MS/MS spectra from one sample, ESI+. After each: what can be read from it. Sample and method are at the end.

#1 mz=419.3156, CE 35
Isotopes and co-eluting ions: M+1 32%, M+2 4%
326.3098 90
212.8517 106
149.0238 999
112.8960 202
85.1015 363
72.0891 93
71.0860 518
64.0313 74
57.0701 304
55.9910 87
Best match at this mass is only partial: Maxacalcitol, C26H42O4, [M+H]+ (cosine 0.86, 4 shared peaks). Candidate ion formulas, none certain: C26H43O4+, score 0.79. tR 8.9 min.

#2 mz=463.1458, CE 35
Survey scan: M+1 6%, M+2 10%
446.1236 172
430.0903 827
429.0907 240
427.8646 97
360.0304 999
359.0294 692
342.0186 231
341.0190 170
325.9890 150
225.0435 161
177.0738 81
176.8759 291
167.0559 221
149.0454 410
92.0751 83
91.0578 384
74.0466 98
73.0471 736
Likely siloxane background ion. Estimated probability 0.95. tR 8.9 min.

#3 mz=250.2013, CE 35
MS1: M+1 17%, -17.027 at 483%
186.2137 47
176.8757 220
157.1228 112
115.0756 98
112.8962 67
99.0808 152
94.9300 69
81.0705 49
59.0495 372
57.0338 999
Tentative composition C12H28NO4+. Estimated probability 0.67. tR 8.9 min.
Chance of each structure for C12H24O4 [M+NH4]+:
0.31 C=CCOCC(C)OCC(C)OCC(C)O
0.05 2-[2-(2-prop-2-enoxypropoxy)propoxy]propan-1-ol, C=CCOC(C)COC(C)COC(C)CO
0.64 something else

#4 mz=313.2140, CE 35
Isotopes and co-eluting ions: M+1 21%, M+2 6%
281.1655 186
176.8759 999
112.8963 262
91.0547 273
Composition C16H34KO3+; not identified further. Another ion of the same compound would help confirm this. Some main peaks are unassigned, so the spectrum may be mixed. tR 8.9 min.

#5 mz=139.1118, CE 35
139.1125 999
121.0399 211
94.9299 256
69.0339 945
Ion C9H15O+, likely [M+H]+ of C9H14O; structure open. Estimated probability 0.88. The spectrum may be mixed. tR 8.9 min.
Chance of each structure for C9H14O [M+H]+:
0.28 Isophorone, CC1=CC(=O)CC(C)(C)C1
0.09 2-pentylfuran, CCCCCc1ccco1
0.63 something else

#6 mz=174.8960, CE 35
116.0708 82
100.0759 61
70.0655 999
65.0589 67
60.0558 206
Not annotated. The spectrum may be mixed. tR 8.9 min.

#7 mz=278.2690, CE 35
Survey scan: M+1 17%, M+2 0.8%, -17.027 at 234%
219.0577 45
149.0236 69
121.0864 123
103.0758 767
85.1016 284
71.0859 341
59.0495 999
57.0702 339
Tentatively 1-[2-(2-methoxyethoxy)ethoxy]decane, CCCCCCCCCCOCCOCCOC or a related isomer (C15H32O3, [M+NH4]+). Likely class: Organooxygen compounds. Estimated probability 0.52. tR 8.9 min.
Chance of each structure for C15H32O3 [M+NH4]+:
0.52 1-[2-(2-methoxyethoxy)ethoxy]decane, CCCCCCCCCCOCCOCCOC
0.04 2-(1-decoxypropan-2-yloxy)ethanol, CCCCCCCCCCOCC(C)OCCO
0.44 something else

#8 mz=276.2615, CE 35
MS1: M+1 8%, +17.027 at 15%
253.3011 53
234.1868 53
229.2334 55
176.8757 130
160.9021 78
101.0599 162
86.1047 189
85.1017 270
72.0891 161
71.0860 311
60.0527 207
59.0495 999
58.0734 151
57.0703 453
Ion C16H35O3+, likely [M+H]+ of C16H34O3; structure open. What was isolated is the M+1 isotope of that ion. Estimated probability 0.92. tR 8.9 min.

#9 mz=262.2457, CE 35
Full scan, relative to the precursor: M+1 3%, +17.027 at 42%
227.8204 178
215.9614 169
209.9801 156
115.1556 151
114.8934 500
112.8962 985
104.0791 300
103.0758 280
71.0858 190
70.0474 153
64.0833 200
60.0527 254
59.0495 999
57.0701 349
Composition C15H33O3+; not identified further. What was isolated is the M+1 isotope of that ion. tR 8.9 min.

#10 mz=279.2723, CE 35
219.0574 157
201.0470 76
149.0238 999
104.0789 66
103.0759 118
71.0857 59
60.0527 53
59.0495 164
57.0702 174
Composition C15H36NO3+; not identified further. What was isolated is the M+1 isotope of that ion. The spectrum may be mixed. tR 8.9 min.

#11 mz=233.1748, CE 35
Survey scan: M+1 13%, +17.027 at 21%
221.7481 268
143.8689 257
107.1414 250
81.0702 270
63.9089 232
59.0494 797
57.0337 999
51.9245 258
Composition C12H25O4+; not identified further. This scan alone may not settle the call. Estimated probability 0.97. tR 8.9 min.
Chance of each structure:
0.13 C=CCOCC(C)OCC(C)OCC(C)O as [M+H]+
0.04 Tetrapropylene glycol, CC(O)COC(C)COC(C)COC(C)CO as [M+H-H2O]+
0.83 something else

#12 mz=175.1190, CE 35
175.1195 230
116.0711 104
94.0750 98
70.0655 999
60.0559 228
[M+H]+ of C6H14N4O2, probably Arginine, NC(N)=NCCCC(N)C(=O)O. Likely class: Carboxylic acids and derivatives. Estimated probability 0.89. The spectrum may be mixed. tR 8.9 min.
Chance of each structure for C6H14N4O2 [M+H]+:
0.89 Arginine, NC(N)=NCCCC(N)C(=O)O
0.11 something else

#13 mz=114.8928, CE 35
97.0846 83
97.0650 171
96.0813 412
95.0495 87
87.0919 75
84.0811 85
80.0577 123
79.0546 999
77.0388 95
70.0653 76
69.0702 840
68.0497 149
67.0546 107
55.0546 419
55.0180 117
Unassigned. The spectrum may be mixed. tR 8.9 min.

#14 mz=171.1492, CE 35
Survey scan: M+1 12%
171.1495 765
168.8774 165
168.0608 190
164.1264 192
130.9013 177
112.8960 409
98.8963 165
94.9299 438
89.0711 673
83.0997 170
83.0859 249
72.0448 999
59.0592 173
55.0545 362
Ion C9H19N2O+, likely [M+H]+ of C9H18N2O; structure open. This scan alone may not settle the call. Estimated probability 0.88. tR 8.9 min.
Chance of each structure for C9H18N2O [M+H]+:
0.47 3-Cyclohexyl-1,1-dimethylurea, CN(C)C(=O)NC1CCCCC1
0.53 something else

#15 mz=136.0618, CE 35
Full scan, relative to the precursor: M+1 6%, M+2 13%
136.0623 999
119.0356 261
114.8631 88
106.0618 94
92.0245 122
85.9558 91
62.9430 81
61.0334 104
Composition C5H6N5+; not identified further. tR 8.9 min.

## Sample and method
Organism: Vibrio cholerae
Mass spectrometer: Thermo Fusion Orbitrap
Study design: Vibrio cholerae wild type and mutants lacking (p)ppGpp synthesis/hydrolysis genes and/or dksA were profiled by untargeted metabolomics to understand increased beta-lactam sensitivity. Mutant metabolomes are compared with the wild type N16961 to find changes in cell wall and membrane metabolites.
Run details: material: bacterial cells; method: hilic pos; strain: N16961 background
Dataset: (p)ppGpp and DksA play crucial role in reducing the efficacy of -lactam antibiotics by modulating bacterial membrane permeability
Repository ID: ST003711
